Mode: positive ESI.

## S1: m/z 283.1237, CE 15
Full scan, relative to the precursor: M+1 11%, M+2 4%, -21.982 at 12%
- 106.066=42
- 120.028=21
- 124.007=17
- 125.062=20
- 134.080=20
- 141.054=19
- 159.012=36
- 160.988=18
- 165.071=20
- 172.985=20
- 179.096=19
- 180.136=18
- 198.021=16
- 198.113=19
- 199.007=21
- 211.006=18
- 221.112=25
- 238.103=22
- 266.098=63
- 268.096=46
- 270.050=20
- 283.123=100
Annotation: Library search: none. Formula: undetermined. Precursor loses NH3 to 266.098, CH3NO to 238.103. Fragments with one fitting formula: 134.080 C5H12NO3+, 106.066 C7H8N+. tR 2.5 min.

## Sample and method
Instrument: Waters SYNAPT G2-S
